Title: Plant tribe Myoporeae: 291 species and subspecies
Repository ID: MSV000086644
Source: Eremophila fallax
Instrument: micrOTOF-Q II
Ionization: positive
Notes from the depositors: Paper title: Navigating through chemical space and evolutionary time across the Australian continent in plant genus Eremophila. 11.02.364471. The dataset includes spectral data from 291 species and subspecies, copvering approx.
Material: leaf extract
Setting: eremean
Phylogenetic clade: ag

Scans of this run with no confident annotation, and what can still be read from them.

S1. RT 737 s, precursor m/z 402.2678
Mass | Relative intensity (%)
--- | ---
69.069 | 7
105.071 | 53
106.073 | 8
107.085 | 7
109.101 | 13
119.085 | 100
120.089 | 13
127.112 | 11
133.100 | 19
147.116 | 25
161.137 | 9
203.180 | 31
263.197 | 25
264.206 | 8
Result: Tentative composition C24H36NO4+.
Assigned peaks: 69.069 = C5H9+ | 105.071 = C8H9+ | 107.085 = C8H11+ | 109.101 = C8H13+ | 119.085 = C9H11+ | 127.112 = C8H15O+ | 133.100 = C10H13+ | 147.116 = C11H15+ | 203.180 = C15H23+ | 263.197 = C17H27O2+

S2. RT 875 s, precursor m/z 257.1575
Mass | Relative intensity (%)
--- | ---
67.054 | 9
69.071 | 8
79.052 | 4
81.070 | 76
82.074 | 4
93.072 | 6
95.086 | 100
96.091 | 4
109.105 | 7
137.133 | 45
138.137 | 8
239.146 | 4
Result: Tentative composition C14H25O2S+. This ion alone may not settle the call.
Assigned peaks: 67.054 = C5H7+ | 69.071 = C5H9+ | 81.070 = C6H9+ | 95.086 = C7H11+ | 137.133 = C10H17+ | 239.146 = C14H23OS+ loss of H2O

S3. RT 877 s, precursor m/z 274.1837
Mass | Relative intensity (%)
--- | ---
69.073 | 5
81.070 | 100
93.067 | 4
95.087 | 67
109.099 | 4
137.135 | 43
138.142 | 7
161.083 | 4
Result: Tentative composition C14H28NO2S+.
Assigned peaks: 81.070 = C6H9+ | 95.087 = C7H11+ | 109.099 = C8H13+

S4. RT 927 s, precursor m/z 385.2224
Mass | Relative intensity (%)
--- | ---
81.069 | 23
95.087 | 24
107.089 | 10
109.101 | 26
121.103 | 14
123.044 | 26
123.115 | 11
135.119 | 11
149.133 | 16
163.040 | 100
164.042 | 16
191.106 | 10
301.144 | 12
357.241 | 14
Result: Tentative composition C20H33O7+.
Assigned peaks: 81.069 = C6H9+ | 95.087 = C7H11+ | 109.101 = C8H13+ | 123.044 = C7H7O2+ | 123.115 = C9H15+ | 149.133 = C11H17+ | 163.040 = C9H7O3+ | 191.106 = C12H15O2+ | 301.144 = C18H21O4+ loss of C2H12O3
